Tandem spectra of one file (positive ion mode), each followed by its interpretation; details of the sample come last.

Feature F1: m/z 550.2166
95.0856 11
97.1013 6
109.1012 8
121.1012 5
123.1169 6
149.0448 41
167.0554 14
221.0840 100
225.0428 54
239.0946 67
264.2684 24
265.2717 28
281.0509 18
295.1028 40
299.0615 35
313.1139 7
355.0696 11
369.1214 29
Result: Fragments with one fitting formula: 123.1169 C9H15+, 109.1012 C8H13+, 97.1013 C7H13+, 95.0856 C7H11+. Observed at 58.4 min.

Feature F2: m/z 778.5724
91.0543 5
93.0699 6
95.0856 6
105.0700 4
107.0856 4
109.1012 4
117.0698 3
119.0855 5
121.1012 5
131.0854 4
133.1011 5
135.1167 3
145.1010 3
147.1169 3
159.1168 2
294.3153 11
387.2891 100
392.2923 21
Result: Best ion formula, uncertain: C45H81NO7P+. A better scan would help confirm this. (p = 0.55). Observed at 58.8 min.
Peak assignments: m/z 91.0543 C7H7+; m/z 93.0699 C7H9+; m/z 95.0856 C7H11+; m/z 107.0856 C8H11+; m/z 119.0855 C9H11+; m/z 121.1012 C9H13+; m/z 131.0854 C10H11+; m/z 133.1011 C10H13+; m/z 294.3153 C20H40N+; m/z 387.2891 C25H39O3+

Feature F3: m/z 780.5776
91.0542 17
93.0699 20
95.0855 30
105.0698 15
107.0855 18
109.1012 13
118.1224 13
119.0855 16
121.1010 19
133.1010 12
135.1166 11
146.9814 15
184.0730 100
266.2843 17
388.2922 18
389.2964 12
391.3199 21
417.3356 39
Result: Fragments with one fitting formula: 135.1166 C10H15+, 133.1010 C10H13+, 121.1010 C9H13+, 119.0855 C9H11+, 118.1224 C6H16NO+, 109.1012 C8H13+, 107.0855 C8H11+, 105.0698 C8H9+, 95.0855 C7H11+, 93.0699 C7H9+, 91.0542 C7H7+. Observed at 59.7 min.

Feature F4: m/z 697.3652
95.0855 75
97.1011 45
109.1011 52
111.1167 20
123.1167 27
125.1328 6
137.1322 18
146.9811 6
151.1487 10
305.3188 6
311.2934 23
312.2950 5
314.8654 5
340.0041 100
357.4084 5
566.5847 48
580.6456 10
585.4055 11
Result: Fragments with one fitting formula: 151.1487 C11H19+, 137.1322 C10H17+, 125.1328 C9H17+, 123.1167 C9H15+, 111.1167 C8H15+, 109.1011 C8H13+, 97.1011 C7H13+, 95.0855 C7H11+. Observed at 60.1 min.

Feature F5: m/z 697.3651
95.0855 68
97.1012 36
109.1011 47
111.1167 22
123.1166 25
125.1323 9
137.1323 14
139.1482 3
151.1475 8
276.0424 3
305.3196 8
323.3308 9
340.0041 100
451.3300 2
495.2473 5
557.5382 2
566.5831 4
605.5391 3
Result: Fragments with one fitting formula: 151.1475 C11H19+, 137.1323 C10H17+, 125.1323 C9H17+, 123.1166 C9H15+, 111.1167 C8H15+, 109.1011 C8H13+, 97.1012 C7H13+, 95.0855 C7H11+. Observed at 59.0 min.

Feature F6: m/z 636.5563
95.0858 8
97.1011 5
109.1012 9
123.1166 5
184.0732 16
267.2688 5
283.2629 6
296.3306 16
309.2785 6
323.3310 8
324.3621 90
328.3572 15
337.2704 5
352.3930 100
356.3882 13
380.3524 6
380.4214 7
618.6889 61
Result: Best ion formula, uncertain: C39H74NO5+. (p = 0.54). Observed at 59.6 min.
Peak assignments: m/z 95.0858 C7H11+; m/z 97.1011 C7H13+; m/z 109.1012 C8H13+; m/z 123.1166 C9H15+; m/z 184.0732 C9H12O4+•; m/z 267.2688 C18H35O+; m/z 283.2629 C18H35O2+; m/z 296.3306 C20H42N+; m/z 309.2785 C20H37O2+; m/z 323.3310 C22H43O+; m/z 324.3621 C22H46N+; m/z 328.3572 C21H46NO+; m/z 352.3930 C24H50N+; m/z 356.3882 C23H50NO+; m/z 380.3524 C24H46NO2+

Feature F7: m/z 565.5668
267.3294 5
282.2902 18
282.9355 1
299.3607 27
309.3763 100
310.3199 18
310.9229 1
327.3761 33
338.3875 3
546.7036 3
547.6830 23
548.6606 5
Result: Ion formula C36H73N2O2+; adduct and structure open. A better scan would help confirm this. Some main peaks are unassigned, so the spectrum may be mixed. Observed at 60.0 min.

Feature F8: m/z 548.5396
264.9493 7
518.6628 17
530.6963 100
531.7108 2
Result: Ion formula C36H70NO2+; adduct and structure open. A better scan would help confirm this. Some main peaks are unassigned, so the spectrum may be mixed. Observed at 58.6 min.

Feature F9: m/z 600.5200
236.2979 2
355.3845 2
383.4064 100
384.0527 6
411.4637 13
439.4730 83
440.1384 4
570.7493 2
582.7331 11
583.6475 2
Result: Ion formula C35H70NO6+; adduct and structure open. A better scan would help confirm this. Observed at 59.6 min.

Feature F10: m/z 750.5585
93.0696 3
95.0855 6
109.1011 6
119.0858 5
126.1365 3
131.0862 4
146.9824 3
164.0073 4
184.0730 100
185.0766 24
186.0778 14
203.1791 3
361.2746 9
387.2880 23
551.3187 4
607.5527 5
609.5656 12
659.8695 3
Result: Fragments with one fitting formula: 109.1011 C8H13+, 95.0855 C7H11+. Observed at 59.4 min.

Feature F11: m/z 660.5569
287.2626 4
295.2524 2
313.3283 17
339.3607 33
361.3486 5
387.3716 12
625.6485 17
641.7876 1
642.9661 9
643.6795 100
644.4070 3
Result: Ion formula C41H74NO5+; adduct and structure open. A better scan would help confirm this. Some main peaks are unassigned, so the spectrum may be mixed. Observed at 59.1 min.

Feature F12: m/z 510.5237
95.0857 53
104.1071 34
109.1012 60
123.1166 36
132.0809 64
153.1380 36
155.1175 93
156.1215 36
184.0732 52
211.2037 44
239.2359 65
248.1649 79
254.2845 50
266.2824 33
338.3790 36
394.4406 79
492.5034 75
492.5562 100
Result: Fragments with one fitting formula: 153.1380 C9H17N2+, 132.0809 C9H10N+, 123.1166 C9H15+, 109.1012 C8H13+, 104.1071 C5H14NO+, 95.0857 C7H11+. Observed at 59.5 min.

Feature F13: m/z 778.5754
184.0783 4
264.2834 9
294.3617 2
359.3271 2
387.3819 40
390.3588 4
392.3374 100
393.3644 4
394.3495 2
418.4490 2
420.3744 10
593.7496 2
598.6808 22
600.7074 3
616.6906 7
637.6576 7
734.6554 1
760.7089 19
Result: Best ion formula, uncertain: C45H81NO7P+. Observed at 59.9 min.

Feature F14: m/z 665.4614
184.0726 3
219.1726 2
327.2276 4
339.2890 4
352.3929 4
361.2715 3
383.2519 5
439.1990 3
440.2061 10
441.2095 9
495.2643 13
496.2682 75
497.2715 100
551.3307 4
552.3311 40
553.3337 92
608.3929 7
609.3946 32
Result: Best ion formula, uncertain: C42H64O4P+. The selected precursor is its M+2 isotope peak. Observed at 59.4 min.

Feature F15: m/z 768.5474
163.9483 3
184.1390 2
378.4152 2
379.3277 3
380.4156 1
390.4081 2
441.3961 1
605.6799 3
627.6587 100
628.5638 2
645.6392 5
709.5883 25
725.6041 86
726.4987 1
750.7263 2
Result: Ion formula C41H80NNaO8P+; adduct and structure open. A better scan would help confirm this. Some main peaks are unassigned, so the spectrum may be mixed. Observed at 58.9 min.

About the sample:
Organism: Homo sapiens
Instrument: LTQ Orbitrap Velos
This injection: time: 12 h; material: primary lung fibroblasts; method: lipidomics LC-MS/MS, HSST3 column, positive mode; treatment: mock infection (control)
Title: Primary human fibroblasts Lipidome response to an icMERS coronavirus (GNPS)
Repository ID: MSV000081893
